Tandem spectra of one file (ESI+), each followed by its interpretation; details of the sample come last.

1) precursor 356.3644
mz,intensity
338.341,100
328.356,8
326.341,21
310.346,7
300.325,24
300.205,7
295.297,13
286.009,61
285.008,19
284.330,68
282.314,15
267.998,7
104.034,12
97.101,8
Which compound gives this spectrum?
Low-mass fragments fit 104.034 C3H6NO3+, 97.101 C7H13+. Formula: undetermined. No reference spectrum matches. RT 37.9 min.

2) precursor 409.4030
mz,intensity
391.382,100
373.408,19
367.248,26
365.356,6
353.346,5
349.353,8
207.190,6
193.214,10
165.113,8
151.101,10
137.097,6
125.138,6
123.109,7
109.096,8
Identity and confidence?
Ion formula C27H53O2+; adduct and structure open. This scan alone may not settle the call. Some main peaks are unassigned, so the spectrum may be mixed. RT 37.9 min.

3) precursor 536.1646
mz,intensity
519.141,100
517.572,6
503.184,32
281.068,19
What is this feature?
Reads as siloxane background ion. This scan alone may not settle the call. Estimated probability 0.93. RT 38.1 min.

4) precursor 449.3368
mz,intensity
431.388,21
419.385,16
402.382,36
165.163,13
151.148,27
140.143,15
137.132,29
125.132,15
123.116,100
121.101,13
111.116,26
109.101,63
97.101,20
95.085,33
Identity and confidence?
Low-mass fragments fit 165.163 C12H21+, 151.148 C11H19+, 140.143 C9H18N+, 137.132 C10H17+, 125.132 C9H17+, 123.116 C9H15+, 121.101 C9H13+, 111.116 C8H15+, 109.101 C8H13+, 97.101 C7H13+, 95.085 C7H11+. Formula: undetermined. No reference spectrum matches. RT 38.1 min.

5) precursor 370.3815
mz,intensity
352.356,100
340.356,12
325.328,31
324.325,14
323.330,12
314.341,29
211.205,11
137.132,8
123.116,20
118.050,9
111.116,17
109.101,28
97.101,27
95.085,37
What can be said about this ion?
Low-mass fragments fit 137.132 C10H17+, 123.116 C9H15+, 118.050 C4H8NO3+, 111.116 C8H15+, 109.101 C8H13+, 97.101 C7H13+, 95.085 C7H11+. Formula: undetermined. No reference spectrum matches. RT 38.3 min.

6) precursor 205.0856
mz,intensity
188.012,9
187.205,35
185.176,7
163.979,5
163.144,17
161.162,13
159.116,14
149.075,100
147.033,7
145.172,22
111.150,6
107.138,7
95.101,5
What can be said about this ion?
Ion formula C12H13O3+; adduct and structure open. This scan alone may not settle the call. Some main peaks are unassigned, so the spectrum may be mixed. RT 38.4 min.

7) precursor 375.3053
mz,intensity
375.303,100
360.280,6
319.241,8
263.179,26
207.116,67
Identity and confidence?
Best ion formula, uncertain: C28H39+. Estimated probability 0.75. RT 38.6 min.
Peak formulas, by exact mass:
- m/z 375.303 precursor
- m/z 319.241 C24H31+ loss of C4H8
- m/z 263.179 C20H23+
- m/z 207.116 C16H15+

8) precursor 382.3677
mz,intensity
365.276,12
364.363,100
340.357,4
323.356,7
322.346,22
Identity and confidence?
Ion formula C24H48NO2+; adduct and structure open. This scan alone may not settle the call. Some main peaks are unassigned, so the spectrum may be mixed. RT 38.6 min.

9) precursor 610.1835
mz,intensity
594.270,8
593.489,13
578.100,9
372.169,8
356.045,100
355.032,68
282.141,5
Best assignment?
Reads as siloxane background ion. This scan alone may not settle the call. Estimated probability 0.93. RT 38.7 min.

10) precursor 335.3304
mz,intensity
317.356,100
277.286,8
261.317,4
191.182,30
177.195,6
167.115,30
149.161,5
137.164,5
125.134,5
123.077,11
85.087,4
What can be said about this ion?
Ion formula C23H43O+; adduct and structure open. This scan alone may not settle the call. Some main peaks are unassigned, so the spectrum may be mixed. RT 38.7 min.

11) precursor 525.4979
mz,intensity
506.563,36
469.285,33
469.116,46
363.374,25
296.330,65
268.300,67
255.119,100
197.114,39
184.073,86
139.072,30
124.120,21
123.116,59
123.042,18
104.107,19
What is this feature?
Low-mass fragments fit 123.116 C9H15+, 104.107 C5H14NO+. Often a marker: 104.107 (choline); isomers are possible. Formula: undetermined. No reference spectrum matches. RT 38.8 min.

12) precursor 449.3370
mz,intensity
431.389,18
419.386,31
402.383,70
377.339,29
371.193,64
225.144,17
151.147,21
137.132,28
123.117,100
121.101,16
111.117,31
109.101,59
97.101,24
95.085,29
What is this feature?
Low-mass fragments fit 151.147 C11H19+, 137.132 C10H17+, 123.117 C9H15+, 121.101 C9H13+, 111.117 C8H15+, 109.101 C8H13+, 97.101 C7H13+, 95.085 C7H11+. Formula: undetermined. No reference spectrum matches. RT 39.2 min.

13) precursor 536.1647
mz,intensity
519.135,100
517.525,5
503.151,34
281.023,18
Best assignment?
Reads as siloxane background ion. This scan alone may not settle the call. Estimated probability 0.93. RT 39.2 min.

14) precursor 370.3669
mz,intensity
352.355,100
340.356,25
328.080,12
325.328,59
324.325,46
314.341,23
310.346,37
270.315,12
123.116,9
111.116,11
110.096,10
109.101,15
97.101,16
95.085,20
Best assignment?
Best ion formula, uncertain: C23H48NO2+. This scan alone may not settle the call. Estimated probability 0.87. RT 39.4 min.
Peak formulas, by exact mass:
- m/z 352.355 C23H46NO+ loss of H2O
- m/z 340.356 C22H46NO+ loss of CH2O
- m/z 324.325 C21H42NO+ loss of C2H6O
- m/z 314.341 C20H44NO+ loss of C3H4O
- m/z 310.346 C21H44N+ loss of C2H4O2
- m/z 270.315 C18H40N+
- m/z 123.116 C9H15+
- m/z 111.116 C8H15+
- m/z 110.096 C7H12N+
- m/z 109.101 C8H13+
- m/z 97.101 C7H13+
- m/z 95.085 C7H11+

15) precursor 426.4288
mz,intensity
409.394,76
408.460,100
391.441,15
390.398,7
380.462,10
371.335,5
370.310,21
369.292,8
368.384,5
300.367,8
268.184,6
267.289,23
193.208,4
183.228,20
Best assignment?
Ion formula C27H56NO2+; adduct and structure open. This scan alone may not settle the call. RT 39.5 min.

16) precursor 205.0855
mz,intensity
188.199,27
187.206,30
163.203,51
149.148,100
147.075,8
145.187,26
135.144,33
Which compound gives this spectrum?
Ion formula C12H13O3+; adduct and structure open. This scan alone may not settle the call. Some main peaks are unassigned, so the spectrum may be mixed. RT 39.6 min.

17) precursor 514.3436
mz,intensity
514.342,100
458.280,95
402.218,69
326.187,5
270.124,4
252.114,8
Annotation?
Precursor loses C4H8 to 458.280. Candidate ion formulas, none certain: C31H49NO3P+ (100% of fragment height). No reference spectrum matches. RT 39.6 min.

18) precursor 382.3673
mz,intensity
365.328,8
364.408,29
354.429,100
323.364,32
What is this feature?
Ion formula C24H48NO2+; adduct and structure open. This scan alone may not settle the call. Some main peaks are unassigned, so the spectrum may be mixed. RT 39.7 min.

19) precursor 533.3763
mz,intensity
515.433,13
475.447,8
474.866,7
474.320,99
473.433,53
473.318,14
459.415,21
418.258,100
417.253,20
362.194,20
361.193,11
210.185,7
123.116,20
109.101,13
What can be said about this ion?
Low-mass fragments fit 123.116 C9H15+, 109.101 C8H13+. Formula: undetermined. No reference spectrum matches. RT 40.0 min.

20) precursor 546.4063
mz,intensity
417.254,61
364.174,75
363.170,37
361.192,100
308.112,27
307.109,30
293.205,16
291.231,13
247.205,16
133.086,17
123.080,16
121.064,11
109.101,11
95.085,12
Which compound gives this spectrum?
Low-mass fragments fit 109.101 C8H13+, 95.085 C7H11+. Formula: undetermined. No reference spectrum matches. RT 40.0 min.

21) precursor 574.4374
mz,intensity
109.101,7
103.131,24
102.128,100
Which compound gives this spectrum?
Low-mass fragments fit 109.101 C8H13+, 102.128 C6H16N+. Formula: undetermined. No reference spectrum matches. RT 40.2 min.

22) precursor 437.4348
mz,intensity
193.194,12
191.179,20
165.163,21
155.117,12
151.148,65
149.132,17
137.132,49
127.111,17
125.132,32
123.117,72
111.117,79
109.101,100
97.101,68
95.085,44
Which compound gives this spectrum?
Ion C29H57O2+, likely [M+H]+ of C29H56O2; structure open. Estimated probability 0.86. RT 40.4 min.
Peak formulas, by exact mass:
- m/z 193.194 C14H25+
- m/z 191.179 C14H23+
- m/z 165.163 C12H21+
- m/z 151.148 C11H19+
- m/z 149.132 C11H17+
- m/z 137.132 C10H17+
- m/z 127.111 C8H15O+
- m/z 125.132 C9H17+
- m/z 123.117 C9H15+
- m/z 111.117 C8H15+
- m/z 109.101 C8H13+
- m/z 97.101 C7H13+
- m/z 95.085 C7H11+

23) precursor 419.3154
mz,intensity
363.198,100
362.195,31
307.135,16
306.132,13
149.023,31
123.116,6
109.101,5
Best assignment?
Ion C26H43O4+, likely [M+H]+ of C26H42O4; structure open. Some main peaks are unassigned, so the spectrum may be mixed. RT 40.4 min.

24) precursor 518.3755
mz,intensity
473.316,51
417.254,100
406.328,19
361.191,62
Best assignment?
Precursor loses C2H7N to 473.316. Candidate ion formulas, none certain: C31H53NO3P+ (96% of fragment height). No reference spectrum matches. RT 40.4 min.

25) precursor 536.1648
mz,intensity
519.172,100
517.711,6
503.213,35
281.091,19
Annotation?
Reads as siloxane background ion. This scan alone may not settle the call. Estimated probability 0.93. RT 40.5 min.

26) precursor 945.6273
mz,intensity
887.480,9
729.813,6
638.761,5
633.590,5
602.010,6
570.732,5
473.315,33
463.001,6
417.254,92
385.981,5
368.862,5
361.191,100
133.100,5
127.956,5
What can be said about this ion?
Best ion formula, uncertain: C58H91O6P2+. Class: Benzene and substituted derivatives. Estimated probability 0.65. RT 40.5 min.
Peak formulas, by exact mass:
- m/z 133.100 C10H13+
Possible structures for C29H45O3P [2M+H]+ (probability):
- bis(2,4-ditert-butylphenyl) methyl phosphite, COP(Oc1ccc(C(C)(C)C)cc1C(C)(C)C)Oc1ccc(C(C)(C)C)cc1C(C)(C)C: 29%
- CC(C)(C)c1ccc(OP(C)(=O)Oc2ccc(C(C)(C)C)cc2C(C)(C)C)c(C(C)(C)C)c1: 11%
- none of these: 60%

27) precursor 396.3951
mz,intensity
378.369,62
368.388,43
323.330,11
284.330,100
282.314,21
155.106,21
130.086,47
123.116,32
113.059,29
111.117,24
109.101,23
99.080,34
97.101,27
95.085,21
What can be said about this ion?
Low-mass fragments fit 123.116 C9H15+, 111.117 C8H15+, 109.101 C8H13+, 97.101 C7H13+, 95.085 C7H11+. Formula: undetermined. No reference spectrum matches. RT 40.5 min.

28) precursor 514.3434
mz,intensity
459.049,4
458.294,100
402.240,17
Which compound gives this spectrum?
Best ion formula, uncertain: C31H49NO3P+. This ion alone may not settle the call. Estimated probability 0.51. RT 40.6 min.

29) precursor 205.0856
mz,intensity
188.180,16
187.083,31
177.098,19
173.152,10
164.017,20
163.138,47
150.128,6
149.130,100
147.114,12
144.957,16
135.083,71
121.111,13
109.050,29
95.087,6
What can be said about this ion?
Ion formula C12H13O3+; adduct and structure open. This scan alone may not settle the call. Some main peaks are unassigned, so the spectrum may be mixed. RT 40.7 min.

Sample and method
Organism: Homo sapiens
MS platform: LTQ Orbitrap Velos
Preparation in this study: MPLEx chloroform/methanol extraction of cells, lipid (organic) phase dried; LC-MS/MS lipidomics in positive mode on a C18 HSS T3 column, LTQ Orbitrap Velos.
Run details: material: primary lung fibroblasts; time: 36 h; treatment: icMERS-CoV infection; method: lipidomics LC-MS/MS, HSST3 column, positive mode
Project: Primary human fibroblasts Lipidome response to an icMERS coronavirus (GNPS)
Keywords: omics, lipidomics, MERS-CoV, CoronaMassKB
